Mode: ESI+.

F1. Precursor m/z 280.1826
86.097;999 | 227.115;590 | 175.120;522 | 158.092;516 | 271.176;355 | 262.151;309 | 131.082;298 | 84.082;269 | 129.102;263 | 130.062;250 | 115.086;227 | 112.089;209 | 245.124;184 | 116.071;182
By mass alone: 131.082 C5H11N2O2+, 86.097 C5H12N+. It comes off at 3.3 min.

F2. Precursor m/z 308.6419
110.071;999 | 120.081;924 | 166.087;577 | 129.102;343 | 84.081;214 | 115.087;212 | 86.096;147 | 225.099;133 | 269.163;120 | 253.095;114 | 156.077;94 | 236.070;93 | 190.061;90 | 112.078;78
By mass alone: 84.081 C5H10N+. It comes off at 3.3 min.

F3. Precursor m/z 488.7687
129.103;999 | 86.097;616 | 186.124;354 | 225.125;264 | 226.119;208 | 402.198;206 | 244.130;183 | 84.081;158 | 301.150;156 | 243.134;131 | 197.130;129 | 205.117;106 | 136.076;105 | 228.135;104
By mass alone: 129.103 C6H13N2O+, 86.097 C5H12N+, 84.081 C5H10N+. It comes off at 3.4 min.

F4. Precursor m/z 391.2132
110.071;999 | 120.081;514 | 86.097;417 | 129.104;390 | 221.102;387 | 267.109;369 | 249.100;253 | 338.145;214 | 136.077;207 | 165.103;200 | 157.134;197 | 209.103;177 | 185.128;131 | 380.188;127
By mass alone: 165.103 C9H13N2O+, 157.134 C8H17N2O+, 120.081 C8H10N+, 110.071 C5H8N3+, 86.097 C5H12N+. It comes off at 3.4 min.

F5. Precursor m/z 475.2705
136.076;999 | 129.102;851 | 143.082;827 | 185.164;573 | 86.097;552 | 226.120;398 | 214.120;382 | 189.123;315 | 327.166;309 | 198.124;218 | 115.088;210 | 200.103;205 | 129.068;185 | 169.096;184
By mass alone: 143.082 C6H11N2O2+, 136.076 C8H10NO+, 129.102 C6H13N2O+, 86.097 C5H12N+. It comes off at 3.4 min.

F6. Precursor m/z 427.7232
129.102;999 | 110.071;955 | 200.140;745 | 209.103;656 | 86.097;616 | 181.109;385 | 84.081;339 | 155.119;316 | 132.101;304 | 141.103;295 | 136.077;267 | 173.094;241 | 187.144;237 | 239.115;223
By mass alone: 155.119 C8H15N2O+, 141.103 C7H13N2O+, 129.102 C6H13N2O+, 110.071 C5H8N3+, 86.097 C5H12N+, 84.081 C5H10N+. It comes off at 3.4 min.

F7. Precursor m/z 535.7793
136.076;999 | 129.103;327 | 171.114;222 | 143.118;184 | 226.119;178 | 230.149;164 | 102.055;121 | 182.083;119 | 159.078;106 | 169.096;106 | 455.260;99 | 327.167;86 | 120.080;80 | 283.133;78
By mass alone: 143.118 C7H15N2O+, 136.076 C8H10NO+, 129.103 C6H13N2O+, 102.055 C4H8NO2+. It comes off at 3.5 min.

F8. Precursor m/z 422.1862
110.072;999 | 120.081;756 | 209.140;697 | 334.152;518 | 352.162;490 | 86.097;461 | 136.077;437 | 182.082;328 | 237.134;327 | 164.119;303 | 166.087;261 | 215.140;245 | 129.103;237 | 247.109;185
By mass alone: 164.119 C9H14N3+, 120.081 C8H10N+. It comes off at 3.5 min.

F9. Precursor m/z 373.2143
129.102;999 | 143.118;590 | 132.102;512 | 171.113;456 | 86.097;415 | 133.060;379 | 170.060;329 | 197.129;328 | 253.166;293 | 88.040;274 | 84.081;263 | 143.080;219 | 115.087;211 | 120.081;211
By mass alone: 143.118 C7H15N2O+, 129.102 C6H13N2O+, 120.081 C8H10N+, 115.087 C5H11N2O+, 88.040 C3H6NO2+, 86.097 C5H12N+, 84.081 C5H10N+. It comes off at 3.5 min.

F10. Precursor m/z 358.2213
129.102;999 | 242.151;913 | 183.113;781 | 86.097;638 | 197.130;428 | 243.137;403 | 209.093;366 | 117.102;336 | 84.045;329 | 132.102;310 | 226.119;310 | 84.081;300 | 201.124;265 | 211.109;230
By mass alone: 129.102 C6H13N2O+, 117.102 C5H13N2O+, 86.097 C5H12N+, 84.081 C5H10N+, 84.045 C4H6NO+. It comes off at 3.6 min.

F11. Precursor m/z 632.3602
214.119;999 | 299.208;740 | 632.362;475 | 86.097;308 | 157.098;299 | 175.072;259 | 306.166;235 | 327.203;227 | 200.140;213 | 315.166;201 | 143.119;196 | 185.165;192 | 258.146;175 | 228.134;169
By mass alone: 157.098 C7H13N2O2+, 143.119 C7H15N2O+, 86.097 C5H12N+. It comes off at 3.9 min.

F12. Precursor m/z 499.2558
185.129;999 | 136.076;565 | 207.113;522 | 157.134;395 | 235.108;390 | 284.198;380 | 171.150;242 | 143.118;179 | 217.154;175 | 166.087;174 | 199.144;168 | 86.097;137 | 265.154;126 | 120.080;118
Ion formula probably C26H35N4O6+. (p = 0.79). It comes off at 4.1 min.
Fragment ions: 86.097 C5H12N+ | 136.076 C8H10NO+ | 143.118 C7H15N2O+ | 157.134 C8H17N2O+ | 166.087 C9H12NO2+ | 171.150 C9H19N2O+ | 185.129 C9H17N2O2+ | 199.144 C10H19N2O2+ | 207.113 C11H15N2O2+ | 235.108 C12H15N2O3+ | 265.154 C14H21N2O3+ | 284.198 C14H26N3O3+

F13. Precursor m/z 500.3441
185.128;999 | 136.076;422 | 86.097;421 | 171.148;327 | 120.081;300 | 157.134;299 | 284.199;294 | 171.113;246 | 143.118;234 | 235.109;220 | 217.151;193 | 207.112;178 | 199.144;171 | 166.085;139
By mass alone: 171.113 C8H15N2O2+, 157.134 C8H17N2O+, 143.118 C7H15N2O+, 136.076 C8H10NO+, 120.081 C8H10N+, 86.097 C5H12N+. It comes off at 4.1 min.

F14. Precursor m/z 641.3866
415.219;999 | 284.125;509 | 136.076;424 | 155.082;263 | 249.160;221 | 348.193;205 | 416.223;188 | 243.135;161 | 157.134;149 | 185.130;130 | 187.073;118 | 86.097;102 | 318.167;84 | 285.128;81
Formula candidates: C30H53N6O9+, score 0.09. By mass alone: 155.082 C7H11N2O2+, 136.076 C8H10NO+, 86.097 C5H12N+. It comes off at 4.1 min.

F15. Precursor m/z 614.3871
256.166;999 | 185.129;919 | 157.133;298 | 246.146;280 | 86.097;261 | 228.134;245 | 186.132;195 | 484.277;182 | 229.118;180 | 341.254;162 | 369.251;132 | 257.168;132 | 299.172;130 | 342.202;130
By mass alone: 86.097 C5H12N+. It comes off at 4.2 min.

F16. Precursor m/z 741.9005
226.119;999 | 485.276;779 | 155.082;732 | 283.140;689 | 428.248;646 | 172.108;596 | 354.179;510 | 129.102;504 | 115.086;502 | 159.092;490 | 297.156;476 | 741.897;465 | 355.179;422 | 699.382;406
By mass alone: 172.108 C7H14N3O2+, 159.092 C10H11N2+, 155.082 C7H11N2O2+, 115.086 C5H11N2O+. It comes off at 4.2 min.

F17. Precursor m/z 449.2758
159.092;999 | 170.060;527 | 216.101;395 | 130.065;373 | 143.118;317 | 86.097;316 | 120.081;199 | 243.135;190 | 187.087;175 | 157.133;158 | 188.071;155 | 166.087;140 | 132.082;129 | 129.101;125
Ion C23H37N4O5+, likely [M+H]+ of C23H36N4O5; structure open. A better scan would help confirm this. (p = 0.74). It comes off at 4.2 min.
Fragment ions: 86.097 C5H12N+ | 120.081 C8H10N+ | 130.065 C9H8N+ | 143.118 C7H15N2O+ | 157.133 C8H17N2O+ | 159.092 C10H11N2+ | 166.087 C9H12NO2+ | 170.060 C11H8NO+ | 187.087 C11H11N2O+ | 188.071 C11H10NO2+ | 216.101 C11H12N4O+• | 243.135 C11H19N2O4+

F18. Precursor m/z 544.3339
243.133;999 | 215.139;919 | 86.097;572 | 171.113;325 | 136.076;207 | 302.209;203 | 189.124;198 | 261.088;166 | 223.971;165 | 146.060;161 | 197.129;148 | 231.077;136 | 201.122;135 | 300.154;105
Ion formula probably C25H46N5O8+. (p = 0.54). It comes off at 4.2 min.
Fragment ions: 86.097 C5H12N+ | 136.076 C8H10NO+ | 146.060 C9H8NO+ | 171.113 C8H15N2O2+ | 189.124 C8H17N2O3+ | 197.129 C10H17N2O2+ | 215.139 C10H19N2O3+ | 231.077 C12H11N2O3+ | 261.088 C13H13N2O4+ | 302.209 C14H28N3O4+

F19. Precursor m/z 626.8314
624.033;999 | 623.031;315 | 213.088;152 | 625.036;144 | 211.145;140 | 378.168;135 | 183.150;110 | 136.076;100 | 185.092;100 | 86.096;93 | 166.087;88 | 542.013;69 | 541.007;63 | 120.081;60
By mass alone: 166.087 C9H12NO2+, 136.076 C8H10NO+, 120.081 C8H10N+, 86.096 C5H12N+. It comes off at 4.2 min.

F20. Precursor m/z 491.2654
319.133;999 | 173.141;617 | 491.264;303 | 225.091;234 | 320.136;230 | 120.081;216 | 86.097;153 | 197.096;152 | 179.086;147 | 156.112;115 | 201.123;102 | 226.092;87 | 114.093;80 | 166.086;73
Ion formula probably C28H35N4O4+. (p = 0.52). It comes off at 4.2 min.
Fragment ions: 86.097 C5H12N+ | 120.081 C8H10N+ | 166.086 C9H12NO2+ | 173.141 C7H17N4O+ | 179.086 C14H11+ | 197.096 C14H13O+ | 201.123 C9H17N2O3+ | 225.091 C15H13O2+ | 319.133 C21H19O3+ | 491.264 precursor

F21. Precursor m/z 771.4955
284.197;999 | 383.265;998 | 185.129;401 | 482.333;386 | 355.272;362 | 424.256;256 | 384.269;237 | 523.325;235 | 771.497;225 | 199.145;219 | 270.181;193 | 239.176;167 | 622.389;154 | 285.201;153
Ion formula probably C36H67N8O10+. (p = 0.55). It comes off at 4.3 min.
Fragment ions: 185.129 C9H17N2O2+ | 199.145 C10H19N2O2+ | 239.176 C13H23N2O2+ | 270.181 C13H24N3O3+ | 284.197 C14H26N3O3+ | 355.272 C18H35N4O3+ | 622.389 C27H54N6O10+• | 771.497 precursor

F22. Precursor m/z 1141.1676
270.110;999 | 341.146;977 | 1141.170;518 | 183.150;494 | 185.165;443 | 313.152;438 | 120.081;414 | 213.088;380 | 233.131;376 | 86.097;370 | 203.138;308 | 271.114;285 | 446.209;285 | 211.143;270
By mass alone: 120.081 C8H10N+, 86.097 C5H12N+. It comes off at 4.6 min.

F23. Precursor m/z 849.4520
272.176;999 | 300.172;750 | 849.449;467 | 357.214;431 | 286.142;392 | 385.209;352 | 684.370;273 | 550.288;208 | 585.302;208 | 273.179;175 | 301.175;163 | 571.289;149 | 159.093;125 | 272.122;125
Tentatively CCC(C)C(NC(=O)C(N)Cc1c[nH]c2ccccc12)C(=O)NC(CC(C)C)C(=O)NCC(=O)NC(CC(=O)O)C(=O)NC(C(=O)NC(Cc1ccccc1)C(=O)O)C(C)C or a related isomer (C43H60N8O10, [M+H]+). Likely class: Polypeptides. (p = 0.52). It comes off at 4.7 min.
Fragment ions: 159.093 C10H11N2+ | 272.176 C16H22N3O+ | 286.142 C13H16N7O+ | 300.172 C17H22N3O2+ | 550.288 C26H40N5O8+ | 571.289 C28H39N6O7+ | 684.370 C41H46N7O3+ | 849.449 precursor

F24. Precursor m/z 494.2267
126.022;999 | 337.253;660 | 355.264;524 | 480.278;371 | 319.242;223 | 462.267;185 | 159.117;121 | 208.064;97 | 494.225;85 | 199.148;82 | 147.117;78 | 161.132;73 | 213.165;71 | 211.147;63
By mass alone: 161.132 C12H17+, 159.117 C12H15+, 147.117 C11H15+. It comes off at 5.1 min.

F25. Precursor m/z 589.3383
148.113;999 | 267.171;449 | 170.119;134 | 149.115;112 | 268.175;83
By mass alone: 170.119 C9H16NO2+, 148.113 C10H14N+. It comes off at 5.2 min.

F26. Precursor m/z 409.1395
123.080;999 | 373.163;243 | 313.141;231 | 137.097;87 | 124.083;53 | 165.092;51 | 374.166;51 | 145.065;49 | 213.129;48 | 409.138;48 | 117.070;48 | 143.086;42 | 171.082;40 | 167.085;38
Losses from the precursor: HCl to 373.163. By mass alone: 165.092 C10H13O2+, 137.097 C9H13O+, 123.080 C8H11O+. It comes off at 5.8 min.

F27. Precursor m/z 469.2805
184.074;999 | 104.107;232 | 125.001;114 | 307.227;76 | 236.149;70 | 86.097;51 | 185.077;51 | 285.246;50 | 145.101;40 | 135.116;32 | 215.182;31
By mass alone: 104.107 C5H14NO+, 86.097 C5H12N+. It comes off at 5.9 min.

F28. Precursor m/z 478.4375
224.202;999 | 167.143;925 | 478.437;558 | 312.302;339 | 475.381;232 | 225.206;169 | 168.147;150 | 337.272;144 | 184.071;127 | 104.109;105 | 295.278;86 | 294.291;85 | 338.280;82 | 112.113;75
Formula candidates: C29H56N3O2+, score 0.45. By mass alone: 167.143 C11H19O+, 112.113 C7H14N+. It comes off at 6.3 min.

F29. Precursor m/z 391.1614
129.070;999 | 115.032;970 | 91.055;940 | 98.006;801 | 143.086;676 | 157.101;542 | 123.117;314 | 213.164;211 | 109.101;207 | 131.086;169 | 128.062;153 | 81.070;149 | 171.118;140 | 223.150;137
Ion C21H28ClN2OS+, likely [M+H]+ of C21H27ClN2OS; structure open. (p = 0.72). It comes off at 6.7 min.
Fragment ions: 81.070 C6H9+ | 91.055 C7H7+ | 98.006 C4H4NS+ | 109.101 C8H13+ | 115.032 C4H7N2S+ | 123.117 C9H15+ | 128.062 C10H8+• | 129.070 C10H9+ | 131.086 C10H11+ | 143.086 C11H11+ | 157.101 C12H13+ | 171.118 C13H15+ | 213.164 C16H21+

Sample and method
Sample origin: Kyphosus
Instrument: maXis
Sample metadata: gut section: stomach; material: gut digesta; extract: 50% MeOH/H2O; method: polar C18, ESI positive, DDA, maXis HD
Study: Fishgut Samples from Kona June 2019
Tags: fish, gut, GI tract, pyloric caecum, stomach
Accession: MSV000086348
